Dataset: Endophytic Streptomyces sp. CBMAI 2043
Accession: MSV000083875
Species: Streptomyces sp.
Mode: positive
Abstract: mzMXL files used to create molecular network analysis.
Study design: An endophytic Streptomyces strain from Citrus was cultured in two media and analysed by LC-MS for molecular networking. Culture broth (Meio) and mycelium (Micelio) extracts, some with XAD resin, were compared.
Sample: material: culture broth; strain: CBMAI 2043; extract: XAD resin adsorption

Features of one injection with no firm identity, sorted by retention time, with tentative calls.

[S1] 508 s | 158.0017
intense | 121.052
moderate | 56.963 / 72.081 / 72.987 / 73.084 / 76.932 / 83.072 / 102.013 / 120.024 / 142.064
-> Unknown.

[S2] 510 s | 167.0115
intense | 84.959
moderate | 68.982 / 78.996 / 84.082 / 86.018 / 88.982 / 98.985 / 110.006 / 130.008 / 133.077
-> Reads as inorganic or metal-containing ion.

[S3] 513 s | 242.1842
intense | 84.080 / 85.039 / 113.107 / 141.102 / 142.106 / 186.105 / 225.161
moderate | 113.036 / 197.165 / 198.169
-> C12H24N3O2+; most likely C12H23N3O2 as [M+H]+. No structure assigned.

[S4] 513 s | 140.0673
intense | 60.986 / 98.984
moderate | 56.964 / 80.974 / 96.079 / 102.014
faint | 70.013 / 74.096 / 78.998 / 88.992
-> Precursor loses CO2 to 96.079.

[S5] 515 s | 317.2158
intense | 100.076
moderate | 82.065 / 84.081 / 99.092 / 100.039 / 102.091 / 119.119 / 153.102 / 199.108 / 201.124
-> C14H29N4O4+; most likely C14H28N4O4 as [M+H]+. No structure assigned.
Peaks: 82.065 C5H8N+; 84.081 C5H10N+; 99.092 C5H11N2+; 100.039 C4H6NO2+; 100.076 C5H10NO+; 102.091 C5H12NO+; 119.119 C5H15N2O+; 153.102 C8H13N2O+; 199.108 C9H15N2O3+; 201.124 C9H17N2O3+
Ranked candidates for C14H28N4O4 [M+H]+: NCCCCCN(O)C(=O)CCC(=O)NCCCCC=NO (in silico) 22%; other 78%

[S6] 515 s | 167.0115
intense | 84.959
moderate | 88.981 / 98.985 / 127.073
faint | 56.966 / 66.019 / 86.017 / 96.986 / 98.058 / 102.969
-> Reads as inorganic or metal-containing ion.

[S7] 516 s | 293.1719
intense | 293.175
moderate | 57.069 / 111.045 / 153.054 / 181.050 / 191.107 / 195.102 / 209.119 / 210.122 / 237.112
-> Precursor loses C4H8 to 237.112. By mass alone: 111.045 C6H7O2+.

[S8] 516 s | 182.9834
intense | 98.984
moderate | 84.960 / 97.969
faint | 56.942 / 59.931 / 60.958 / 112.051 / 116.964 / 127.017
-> Reads as inorganic or metal-containing ion.

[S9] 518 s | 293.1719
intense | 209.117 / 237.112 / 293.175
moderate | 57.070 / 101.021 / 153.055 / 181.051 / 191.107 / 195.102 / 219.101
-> Tentative formulas, best first: C17H25O4+ (score 0.73, explains 74%). If right, neutral C17H24O4, [M+H]+. If C17H25O4+: peaks explained: 237.112 C13H17O4+, 219.101 C13H15O3+, 209.117 C12H17O3+, 195.102 C11H15O3+, 191.107 C12H15O2+, 181.051 C9H9O4+, 153.055 C8H9O3+, 57.070 C4H9+. Precursor loses C4H8 to 237.112.

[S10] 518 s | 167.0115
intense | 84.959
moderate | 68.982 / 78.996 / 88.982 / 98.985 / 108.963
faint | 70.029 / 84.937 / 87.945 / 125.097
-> Reads as inorganic or metal-containing ion. This scan alone may not settle the call.

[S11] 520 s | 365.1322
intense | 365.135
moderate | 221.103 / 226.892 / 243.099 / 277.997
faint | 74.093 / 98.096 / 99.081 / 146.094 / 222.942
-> Best ion formula, uncertain: C20H22NaO5+. This scan alone may not settle the call.

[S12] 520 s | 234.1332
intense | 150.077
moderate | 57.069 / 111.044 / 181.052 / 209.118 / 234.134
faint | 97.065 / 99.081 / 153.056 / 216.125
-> C11H16N5O+; most likely C11H15N5O as [M+H]+. No structure assigned.
Peaks: 57.069 C4H9+; 97.065 C6H9O+; 99.081 C6H11O+; 150.077 C6H8N5+ loss of C5H8O; 216.125 C11H14N5+ loss of H2O; 234.134 C11H16N5O+ (precursor)
Ranked candidates for C11H15N5O [M+H]+: 2-methyl-4-[(2-methyl-7H-purin-6-yl)amino]but-2-en-1-ol, CC(=CCNc1nc(C)nc2nc[nH]c12)CO 4%; 2-methyl-4-[(9-methylpurin-6-yl)amino]but-2-en-1-ol, CC(=CCNc1ncnc2c1ncn2C)CO 4%; 2-methyl-4-[(7-methylpurin-6-yl)amino]but-2-en-1-ol, CC(=CCNc1ncnc2ncn(C)c12)CO 3%; other 89%

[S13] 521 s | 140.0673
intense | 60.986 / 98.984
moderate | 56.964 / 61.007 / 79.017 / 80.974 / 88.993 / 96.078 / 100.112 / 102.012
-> Precursor loses CO2 to 96.078.

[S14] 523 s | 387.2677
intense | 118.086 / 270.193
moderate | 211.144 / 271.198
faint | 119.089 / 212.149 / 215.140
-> Best ion formula, uncertain: C17H35N6O4+.
Peaks: 118.086 C5H12NO2+; 211.144 C11H19N2O2+; 270.193 C12H24N5O2+

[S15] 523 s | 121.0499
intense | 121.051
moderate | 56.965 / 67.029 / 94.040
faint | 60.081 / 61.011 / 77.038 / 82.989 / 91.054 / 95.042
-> C5H5N4+; most likely C5H4N4 as [M+H]+. No structure assigned. The call may need more than this one scan.
Peaks: 67.029 C3H3N2+ loss of C2H2N2; 94.040 C4H4N3+ loss of HCN; 121.051 C5H5N4+ (precursor)
Ranked candidates for C5H4N4 [M+H]+: Purine, c1ncc2nc[nH]c2n1 51%; other 49%

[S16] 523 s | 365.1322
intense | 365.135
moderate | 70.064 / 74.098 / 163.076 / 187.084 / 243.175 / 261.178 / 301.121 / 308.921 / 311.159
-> Precursor loses CH2O2 + H2O to 301.121.

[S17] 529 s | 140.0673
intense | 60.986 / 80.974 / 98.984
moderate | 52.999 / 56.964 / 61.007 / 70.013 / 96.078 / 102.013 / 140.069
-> Best ion formula, uncertain: C5H11NNaO2+. The call may need more than this one scan. Some main peaks are unassigned, so the spectrum may be mixed.

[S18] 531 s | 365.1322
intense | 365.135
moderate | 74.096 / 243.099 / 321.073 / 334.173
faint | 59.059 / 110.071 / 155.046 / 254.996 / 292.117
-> Best ion formula, uncertain: C20H22NaO5+.

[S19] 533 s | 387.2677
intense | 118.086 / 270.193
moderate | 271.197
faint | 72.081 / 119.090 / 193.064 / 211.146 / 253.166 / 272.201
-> Best ion formula, uncertain: C17H35N6O4+.
Peaks: 118.086 C5H12NO2+; 253.166 C12H21N4O2+; 270.193 C12H24N5O2+

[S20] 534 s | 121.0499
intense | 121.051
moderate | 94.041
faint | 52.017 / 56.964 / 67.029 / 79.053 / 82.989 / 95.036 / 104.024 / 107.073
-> [M+H]+ of C5H4N4; best candidate, uncertain: Purine, c1ncc2nc[nH]c2n1.
Peaks: 67.029 C3H3N2+ loss of C2H2N2; 94.041 C4H4N3+ loss of HCN; 121.051 C5H5N4+ (precursor)
Ranked candidates for C5H4N4 [M+H]+: Purine, c1ncc2nc[nH]c2n1 69%; 2,4,7,8-tetrazabicyclo[4.2.1]nona-1(8),2,4,6(9)-tetraene, C1=NC=Nc2cc1[nH]n2 3%; other 28%

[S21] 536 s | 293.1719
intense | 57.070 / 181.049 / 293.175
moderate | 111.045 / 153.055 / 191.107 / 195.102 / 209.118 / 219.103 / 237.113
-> Best ion formula, uncertain: C17H25O4+. This scan alone may not settle the call.
Peaks: 57.070 C4H9+; 111.045 C6H7O2+; 153.055 C8H9O3+; 181.049 C9H9O4+; 191.107 C12H15O2+; 195.102 C11H15O3+ loss of C6H10O; 209.118 C12H17O3+ loss of C5H8O; 219.103 C13H15O3+ loss of C4H10O; 237.113 C13H17O4+ loss of C4H8; 293.175 C17H25O4+ (precursor)

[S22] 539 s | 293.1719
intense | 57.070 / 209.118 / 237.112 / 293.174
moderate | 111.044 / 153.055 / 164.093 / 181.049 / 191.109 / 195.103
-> Best ion formula, uncertain: C17H25O4+. This scan alone may not settle the call.
Peaks: 57.070 C4H9+; 111.044 C6H7O2+; 153.055 C8H9O3+; 181.049 C9H9O4+; 195.103 C11H15O3+ loss of C6H10O; 209.118 C12H17O3+ loss of C5H8O; 237.112 C13H17O4+ loss of C4H8; 293.174 C17H25O4+ (precursor)

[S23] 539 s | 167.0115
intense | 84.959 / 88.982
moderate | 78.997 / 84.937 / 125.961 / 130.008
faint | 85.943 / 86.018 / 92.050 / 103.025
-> Reads as inorganic or metal-containing ion.

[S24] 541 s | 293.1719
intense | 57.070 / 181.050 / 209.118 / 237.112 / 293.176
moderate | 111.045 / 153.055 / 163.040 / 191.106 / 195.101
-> Best ion formula, uncertain: C17H25O4+. This scan alone may not settle the call.
Peaks: 57.070 C4H9+; 111.045 C6H7O2+; 153.055 C8H9O3+; 181.050 C9H9O4+; 191.106 C12H15O2+; 195.101 C11H15O3+ loss of C6H10O; 209.118 C12H17O3+ loss of C5H8O; 237.112 C13H17O4+ loss of C4H8; 293.176 C17H25O4+ (precursor)

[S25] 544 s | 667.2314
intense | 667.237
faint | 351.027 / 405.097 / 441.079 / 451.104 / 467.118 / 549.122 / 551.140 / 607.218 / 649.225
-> Precursor loses H2O to 649.225, C2H4O2 to 607.218.

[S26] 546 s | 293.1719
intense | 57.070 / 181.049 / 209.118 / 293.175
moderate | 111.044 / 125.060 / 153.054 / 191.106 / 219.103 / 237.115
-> Best ion formula, uncertain: C17H25O4+. This scan alone may not settle the call.
Peaks: 57.070 C4H9+; 111.044 C6H7O2+; 125.060 C7H9O2+; 153.054 C8H9O3+; 181.049 C9H9O4+; 191.106 C12H15O2+; 209.118 C12H17O3+ loss of C5H8O; 293.175 C17H25O4+ (precursor)

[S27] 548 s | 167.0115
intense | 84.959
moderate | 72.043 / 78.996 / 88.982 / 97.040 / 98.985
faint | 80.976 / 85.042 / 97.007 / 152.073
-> Reads as inorganic or metal-containing ion. This scan alone may not settle the call.

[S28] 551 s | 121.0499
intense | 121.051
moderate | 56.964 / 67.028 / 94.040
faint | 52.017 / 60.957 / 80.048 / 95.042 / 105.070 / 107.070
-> C5H5N4+; most likely C5H4N4 as [M+H]+. No structure assigned. This scan alone may not settle the call.
Peaks: 67.028 C3H3N2+ loss of C2H2N2; 94.040 C4H4N3+ loss of HCN; 121.051 C5H5N4+ (precursor)
Ranked candidates for C5H4N4 [M+H]+: Purine, c1ncc2nc[nH]c2n1 34%; 1H-pyrrolo[2,3-d]imidazol-5-imine, N=C1C=c2[nH]cnc2=N1 5%; 2-(1H-azirin-2-yl)-1,3,5-triazine, C1=C(c2ncncn2)N1 4%; 2,4,7,8-tetrazabicyclo[4.2.1]nona-1(8),2,4,6(9)-tetraene, C1=NC=Nc2cc1[nH]n2 3%; other 54%

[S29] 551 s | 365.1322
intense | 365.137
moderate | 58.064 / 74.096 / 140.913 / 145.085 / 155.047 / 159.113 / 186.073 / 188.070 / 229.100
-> By mass alone: 159.113 C7H15N2O2+, 74.096 C4H12N+.

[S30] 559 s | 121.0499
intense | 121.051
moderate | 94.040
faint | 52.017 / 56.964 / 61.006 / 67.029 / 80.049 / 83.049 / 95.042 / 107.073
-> [M+H]+ of C5H4N4; best candidate, uncertain: Purine, c1ncc2nc[nH]c2n1.
Peaks: 67.029 C3H3N2+ loss of C2H2N2; 94.040 C4H4N3+ loss of HCN; 121.051 C5H5N4+ (precursor)
Ranked candidates for C5H4N4 [M+H]+: Purine, c1ncc2nc[nH]c2n1 70%; 2,4,7,8-tetrazabicyclo[4.2.1]nona-1(8),2,4,6(9)-tetraene, C1=NC=Nc2cc1[nH]n2 3%; other 27%
